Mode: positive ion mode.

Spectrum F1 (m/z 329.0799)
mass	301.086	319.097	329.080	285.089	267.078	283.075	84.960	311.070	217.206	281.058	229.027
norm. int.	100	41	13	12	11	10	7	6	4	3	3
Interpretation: Losses from the precursor: CO to 301.086, CH2O2 to 283.075. Retention 1.5 min.

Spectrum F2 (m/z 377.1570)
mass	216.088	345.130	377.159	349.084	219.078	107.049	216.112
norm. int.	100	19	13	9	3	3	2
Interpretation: Likely COC(=O)NC(CCc1c(C)nc2n(C)c3nc[nH]c3c(=O)n12)C(=O)OC (C16H20N6O5, [M+H]+). Retention 1.5 min.
Possible structures for C16H20N6O5 [M+H]+ (probability): COC(=O)NC(CCc1c(C)nc2n(C)c3nc[nH]c3c(=O)n12)C(=O)OC 0.74; something else 0.26

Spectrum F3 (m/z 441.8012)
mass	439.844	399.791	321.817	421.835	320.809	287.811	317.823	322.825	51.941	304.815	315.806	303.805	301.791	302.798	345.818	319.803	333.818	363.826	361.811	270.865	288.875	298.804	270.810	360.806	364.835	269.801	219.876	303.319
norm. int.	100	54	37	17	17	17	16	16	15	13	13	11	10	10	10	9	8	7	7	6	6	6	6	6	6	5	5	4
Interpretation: Reads as inorganic or metal-containing ion. Retention 1.6 min.

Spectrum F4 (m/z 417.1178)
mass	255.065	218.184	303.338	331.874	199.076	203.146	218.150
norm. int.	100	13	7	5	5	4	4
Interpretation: The ion is C21H21O9+. This scan alone may not settle the call. Retention 1.2 min.
Peaks: 199.076 C13H11O2+; 255.065 C15H11O4+ (loss of C6H10O5)
Possible structures for C21H20O9 [M+H]+ (probability): Daidzin, O=c1c(-c2ccc(O)cc2)coc2cc(OC3OC(CO)C(O)C(O)C3O)ccc12 0.23; Toringin, O=c1cc(-c2ccccc2)oc2cc(O)cc(OC3OC(CO)C(O)C(O)C3O)c12 0.03; O=c1cc(-c2ccccc2)oc2cc(OC3OC(CO)C(O)C(O)C3O)cc(O)c12 0.03; something else 0.71

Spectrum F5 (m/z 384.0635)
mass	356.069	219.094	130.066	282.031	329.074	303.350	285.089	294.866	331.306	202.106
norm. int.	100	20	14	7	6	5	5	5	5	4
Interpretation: Losses from the precursor: CO to 356.069. Small ions: 130.066 C9H8N+. Retention 1.6 min.

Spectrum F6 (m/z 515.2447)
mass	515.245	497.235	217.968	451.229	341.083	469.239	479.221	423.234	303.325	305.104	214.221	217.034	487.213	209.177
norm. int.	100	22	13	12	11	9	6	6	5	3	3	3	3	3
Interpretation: Losses from the precursor: H2O to 497.235, CH2O2 + H2O to 451.229. Retention 1.5 min.

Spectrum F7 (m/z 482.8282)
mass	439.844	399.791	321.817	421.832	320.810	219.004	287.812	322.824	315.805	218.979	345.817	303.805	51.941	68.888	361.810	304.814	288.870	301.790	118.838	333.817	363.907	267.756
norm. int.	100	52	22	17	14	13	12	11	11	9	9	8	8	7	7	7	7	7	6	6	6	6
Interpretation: Reads as inorganic or metal-containing ion. Retention 1.1 min.

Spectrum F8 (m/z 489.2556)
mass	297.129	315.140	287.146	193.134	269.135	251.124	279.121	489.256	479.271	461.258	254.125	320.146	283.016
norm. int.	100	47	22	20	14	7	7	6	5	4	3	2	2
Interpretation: Formula candidates: C21H37N4O9+ (74% of fragment height). Retention 1.6 min.

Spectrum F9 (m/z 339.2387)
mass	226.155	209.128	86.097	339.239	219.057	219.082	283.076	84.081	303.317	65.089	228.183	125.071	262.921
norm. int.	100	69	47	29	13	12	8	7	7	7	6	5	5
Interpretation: Ion C17H31N4O3+, likely [M+H]+ of C17H30N4O3; structure open. Retention 1.2 min.
Peaks: 84.081 C5H10N+; 86.097 C5H12N+; 125.071 C6H9N2O+; 209.128 C11H17N2O2+ (loss of C6H14N2O); 226.155 C11H20N3O2+ (loss of C6H11NO); 339.239 C17H31N4O3+ precursor

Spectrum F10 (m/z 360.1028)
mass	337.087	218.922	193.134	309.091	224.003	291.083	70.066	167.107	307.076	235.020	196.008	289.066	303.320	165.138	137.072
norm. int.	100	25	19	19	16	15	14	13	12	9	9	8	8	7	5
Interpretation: Small ions: 137.072 C7H9N2O+, 70.066 C4H8N+. Retention 1.6 min.

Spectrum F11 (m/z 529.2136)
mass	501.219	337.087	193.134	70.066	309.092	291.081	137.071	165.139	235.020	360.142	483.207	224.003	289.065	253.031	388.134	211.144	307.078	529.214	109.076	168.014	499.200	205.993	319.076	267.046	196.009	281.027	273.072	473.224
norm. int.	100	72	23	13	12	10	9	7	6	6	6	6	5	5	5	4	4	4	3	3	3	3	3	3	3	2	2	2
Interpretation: Losses from the precursor: CO to 501.219. Small ions: 165.139 C10H17N2+, 137.071 C7H9N2O+, 70.066 C4H8N+. Retention 1.5 min.

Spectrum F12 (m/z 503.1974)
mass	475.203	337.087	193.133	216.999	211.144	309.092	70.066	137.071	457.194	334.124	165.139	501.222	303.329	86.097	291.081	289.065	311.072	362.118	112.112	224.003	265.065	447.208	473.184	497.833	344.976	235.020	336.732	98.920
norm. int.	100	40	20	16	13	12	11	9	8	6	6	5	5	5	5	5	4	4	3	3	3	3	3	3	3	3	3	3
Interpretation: Losses from the precursor: CO to 475.203. Small ions: 137.071 C7H9N2O+, 70.066 C4H8N+. Retention 1.3 min.

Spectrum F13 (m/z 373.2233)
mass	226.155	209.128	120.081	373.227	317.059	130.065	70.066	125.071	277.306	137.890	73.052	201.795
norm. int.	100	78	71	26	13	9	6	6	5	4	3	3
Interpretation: Ion C20H29N4O3+, likely [M+H]+ of C20H28N4O3; structure open. Likely class: Carboxylic acids and derivatives. Retention 1.4 min.
Peaks: 70.066 C4H8N+; 120.081 C8H10N+; 125.071 C6H9N2O+; 130.065 C9H8N+; 209.128 C11H17N2O2+ (loss of C9H12N2O); 226.155 C11H20N3O2+ (loss of C9H9NO); 373.227 C20H29N4O3+ precursor

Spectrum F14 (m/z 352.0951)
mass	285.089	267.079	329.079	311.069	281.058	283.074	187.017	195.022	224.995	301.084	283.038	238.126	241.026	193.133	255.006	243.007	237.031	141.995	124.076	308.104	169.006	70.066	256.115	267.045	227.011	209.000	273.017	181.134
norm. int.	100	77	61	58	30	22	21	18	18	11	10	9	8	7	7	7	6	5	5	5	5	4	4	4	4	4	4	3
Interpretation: Reads as iron adduct ion (FeC14H22N3O4+). Retention 1.6 min.

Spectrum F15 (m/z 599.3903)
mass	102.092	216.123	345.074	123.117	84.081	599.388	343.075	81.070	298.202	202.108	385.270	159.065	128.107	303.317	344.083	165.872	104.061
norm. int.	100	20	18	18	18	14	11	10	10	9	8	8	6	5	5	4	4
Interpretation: Formula candidates: C31H55N2O9+ (63% of fragment height). Small ions: 128.107 C7H14NO+, 123.117 C9H15+, 102.092 C5H12NO+, 84.081 C5H10N+, 81.070 C6H9+. Retention 1.6 min.

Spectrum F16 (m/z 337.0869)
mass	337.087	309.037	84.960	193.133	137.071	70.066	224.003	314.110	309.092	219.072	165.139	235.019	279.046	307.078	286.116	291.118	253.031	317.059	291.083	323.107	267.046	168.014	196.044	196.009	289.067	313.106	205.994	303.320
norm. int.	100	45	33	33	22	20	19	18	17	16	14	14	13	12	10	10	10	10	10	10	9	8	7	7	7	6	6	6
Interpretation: Reads as metal adduct ion. Retention 1.3 min.

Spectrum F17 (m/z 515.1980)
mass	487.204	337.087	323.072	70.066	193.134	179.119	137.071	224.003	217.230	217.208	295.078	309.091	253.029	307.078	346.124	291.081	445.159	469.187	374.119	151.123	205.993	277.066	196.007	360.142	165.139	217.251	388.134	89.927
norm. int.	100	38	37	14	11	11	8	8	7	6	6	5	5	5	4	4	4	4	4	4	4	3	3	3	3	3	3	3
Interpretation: Losses from the precursor: CO to 487.204. Small ions: 137.071 C7H9N2O+. Retention 1.1 min.

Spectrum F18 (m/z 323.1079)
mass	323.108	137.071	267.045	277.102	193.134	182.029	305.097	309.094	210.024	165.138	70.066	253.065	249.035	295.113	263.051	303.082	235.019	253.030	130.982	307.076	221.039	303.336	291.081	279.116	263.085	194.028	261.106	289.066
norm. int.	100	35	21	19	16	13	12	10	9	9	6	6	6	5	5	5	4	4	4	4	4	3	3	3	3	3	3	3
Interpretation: Losses from the precursor: H2O to 305.097, CH2O2 to 277.102, C4H8 to 267.045. Small ions: 137.071 C7H9N2O+, 70.066 C4H8N+. Retention 1.4 min.

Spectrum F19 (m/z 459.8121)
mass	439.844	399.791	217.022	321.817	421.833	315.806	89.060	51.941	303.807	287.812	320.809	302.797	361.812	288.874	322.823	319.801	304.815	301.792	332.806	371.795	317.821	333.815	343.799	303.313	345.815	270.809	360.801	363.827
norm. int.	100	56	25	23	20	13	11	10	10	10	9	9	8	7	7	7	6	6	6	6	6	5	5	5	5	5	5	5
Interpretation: Reads as inorganic or metal-containing ion. Retention 1.5 min.

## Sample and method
Source given for the study: Staphylococcus
Acquired on: Q Exactive HF
Preparation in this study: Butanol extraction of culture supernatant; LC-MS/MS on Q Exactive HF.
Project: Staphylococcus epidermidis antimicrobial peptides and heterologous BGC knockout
Tags: Antimicrobial Peptides, Non-targeted Metabolomics
Repository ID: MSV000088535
